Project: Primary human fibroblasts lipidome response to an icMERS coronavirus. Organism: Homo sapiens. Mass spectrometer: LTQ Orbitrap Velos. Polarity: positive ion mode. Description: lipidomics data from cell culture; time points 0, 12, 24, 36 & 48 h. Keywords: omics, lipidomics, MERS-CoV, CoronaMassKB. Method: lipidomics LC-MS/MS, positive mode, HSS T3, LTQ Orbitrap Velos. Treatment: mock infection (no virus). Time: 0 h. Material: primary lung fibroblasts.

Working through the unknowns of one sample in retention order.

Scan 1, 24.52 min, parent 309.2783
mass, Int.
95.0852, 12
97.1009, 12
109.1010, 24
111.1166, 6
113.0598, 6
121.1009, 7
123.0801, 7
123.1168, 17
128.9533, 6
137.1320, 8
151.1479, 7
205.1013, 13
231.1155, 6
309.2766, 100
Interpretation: By mass alone: 151.1479 C11H19+, 137.1320 C10H17+, 123.1168 C9H15+, 123.0801 C8H11O+, 121.1009 C9H13+, 113.0598 C6H9O2+, 111.1166 C8H15+, 109.1010 C8H13+, 97.1009 C7H13+, 95.0852 C7H11+. No confident formula. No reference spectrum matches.

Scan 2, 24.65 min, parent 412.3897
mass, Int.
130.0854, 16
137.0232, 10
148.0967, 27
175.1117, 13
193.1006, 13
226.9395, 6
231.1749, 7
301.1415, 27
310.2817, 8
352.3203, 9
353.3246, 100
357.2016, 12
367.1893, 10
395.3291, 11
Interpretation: By mass alone: 148.0967 C6H14NO3+. No confident formula. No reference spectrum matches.

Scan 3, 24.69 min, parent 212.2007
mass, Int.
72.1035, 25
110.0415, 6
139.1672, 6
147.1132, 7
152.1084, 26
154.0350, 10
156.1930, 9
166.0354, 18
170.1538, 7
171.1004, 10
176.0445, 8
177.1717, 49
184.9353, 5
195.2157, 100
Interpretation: Ion formula probably C13H26NO+. Much of the strong signal is not assigned to this ion.

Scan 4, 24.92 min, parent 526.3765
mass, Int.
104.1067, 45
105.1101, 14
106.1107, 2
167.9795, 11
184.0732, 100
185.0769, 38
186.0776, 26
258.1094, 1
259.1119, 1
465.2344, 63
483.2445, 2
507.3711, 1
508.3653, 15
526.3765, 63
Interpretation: Ion formula probably C26H55NO7P+. What was isolated is the M+2 isotope of that ion.

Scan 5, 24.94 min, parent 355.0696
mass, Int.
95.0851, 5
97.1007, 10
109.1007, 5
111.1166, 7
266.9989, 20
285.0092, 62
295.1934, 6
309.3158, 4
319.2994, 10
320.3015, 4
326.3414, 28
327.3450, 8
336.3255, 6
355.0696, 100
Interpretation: Reads as siloxane background ion. (p = 0.95)

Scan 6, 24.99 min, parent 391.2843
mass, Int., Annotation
97.1011, 10, C7H13+
109.1012, 14, C8H13+
121.1020, 9, C9H13+
123.1173, 10, C9H15+
133.0857, 39, 
140.1432, 33, 
149.0231, 100, C8H5O3+
151.0964, 8, C6H15O4+
167.0002, 7, 
177.1120, 10, 
195.1236, 17, 
251.1981, 11, 
277.2137, 12, 
278.2166, 9, 
Interpretation: Ion formula probably C24H39O4+. (p = 0.86)

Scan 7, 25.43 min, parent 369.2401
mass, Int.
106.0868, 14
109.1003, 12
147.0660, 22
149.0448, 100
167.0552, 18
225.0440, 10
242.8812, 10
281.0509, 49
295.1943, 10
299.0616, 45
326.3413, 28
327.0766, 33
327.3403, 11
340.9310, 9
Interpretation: By mass alone: 106.0868 C4H12NO2+. No confident formula. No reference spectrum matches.

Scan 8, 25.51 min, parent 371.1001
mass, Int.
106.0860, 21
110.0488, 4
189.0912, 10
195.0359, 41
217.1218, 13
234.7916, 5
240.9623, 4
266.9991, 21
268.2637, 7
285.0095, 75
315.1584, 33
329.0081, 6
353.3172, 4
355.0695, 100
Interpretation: Reads as siloxane background ion. (p = 0.95)

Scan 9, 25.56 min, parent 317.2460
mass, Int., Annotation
97.1010, 3, C7H13+
135.0807, 3, C9H11O+
149.0598, 30, C9H9O2+
175.1120, 2, C12H15O+
177.0913, 2, C11H13O2+
187.1117, 7, C13H15O+
191.1069, 6, C12H15O2+
191.1788, 2, C14H23+
201.1273, 6, C14H17O+
215.1431, 38, C15H19O+
233.1530, 3, C15H21O2+ (loss of C6H12)
299.2353, 2, 
315.1305, 2, 
317.2470, 100, C21H33O2+ precursor
Interpretation: C21H33O2+; most likely C21H32O2 as [M+H]+. No structure assigned. (p = 0.81)

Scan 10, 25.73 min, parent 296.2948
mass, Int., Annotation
97.1008, 8, C7H13+
111.1165, 6, C8H15+
114.0910, 1, C6H12NO+
125.1318, 2, C9H17+
128.1076, 2, C7H14NO+
142.1222, 2, C8H16NO+
156.1384, 2, C9H18NO+
170.1541, 4, C10H20NO+
184.1698, 3, C11H22NO+
198.1857, 3, C12H24NO+ (loss of C7H14)
212.2004, 2, C13H26NO+ (loss of C6H12)
226.0422, 3, 
226.2155, 3, C14H28NO+ (loss of C5H10)
296.2943, 100, C19H38NO+ precursor
Interpretation: C19H38NO+; most likely C19H37NO as [M+H]+. No structure assigned. (p = 0.93)

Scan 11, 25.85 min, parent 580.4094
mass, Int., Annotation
149.0960, 5, C10H13O+
291.1940, 45, 
292.2016, 4, C16H26N3O2+
301.2110, 100, C15H29N2O4+
302.2144, 22, 
356.2326, 18, C21H30N3O2+
375.2510, 17, 
376.2592, 38, C21H34N3O3+
384.2289, 5, 
412.2953, 46, C25H38N3O2+
440.2901, 77, C26H38N3O3+
496.3527, 67, C30H46N3O3+ (loss of C5H8O)
524.3476, 14, C31H46N3O4+ (loss of C4H8)
580.4092, 4, C35H54N3O4+ precursor
Interpretation: Ion formula probably C35H54N3O4+. (p = 0.61)

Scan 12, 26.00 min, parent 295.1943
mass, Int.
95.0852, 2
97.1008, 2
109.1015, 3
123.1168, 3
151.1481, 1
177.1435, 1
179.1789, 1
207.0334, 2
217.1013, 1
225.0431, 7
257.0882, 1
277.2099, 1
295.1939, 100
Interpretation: By mass alone: 151.1481 C11H19+, 123.1168 C9H15+, 109.1015 C8H13+, 97.1008 C7H13+, 95.0852 C7H11+. No confident formula. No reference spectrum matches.

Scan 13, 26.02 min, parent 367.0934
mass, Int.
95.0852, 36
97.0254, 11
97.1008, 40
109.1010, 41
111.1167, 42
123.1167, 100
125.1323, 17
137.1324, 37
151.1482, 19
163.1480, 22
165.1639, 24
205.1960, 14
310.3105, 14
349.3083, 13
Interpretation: By mass alone: 165.1639 C12H21+, 163.1480 C12H19+, 151.1482 C11H19+, 137.1324 C10H17+, 125.1323 C9H17+, 123.1167 C9H15+, 111.1167 C8H15+, 109.1010 C8H13+, 97.1008 C7H13+, 95.0852 C7H11+. No confident formula. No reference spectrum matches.

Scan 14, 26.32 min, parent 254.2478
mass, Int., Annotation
100.1117, 11, C6H14N+
128.9537, 1, 
168.1743, 1, C11H22N+ (loss of C5H10O)
169.1580, 1, C11H21O+ (loss of C5H11N)
195.1849, 1, 
208.1690, 1, 
254.2474, 100, C16H32NO+ precursor
Interpretation: C16H32NO+; most likely C16H31NO as [M+H]+. No structure assigned. (p = 0.73)

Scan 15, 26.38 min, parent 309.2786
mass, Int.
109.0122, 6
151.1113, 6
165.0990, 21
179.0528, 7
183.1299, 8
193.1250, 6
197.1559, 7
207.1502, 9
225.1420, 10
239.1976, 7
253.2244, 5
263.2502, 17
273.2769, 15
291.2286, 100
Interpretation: Ion formula C20H37O2+; adduct and structure open. A better scan would help confirm this. Much of the strong signal is not assigned to this ion.
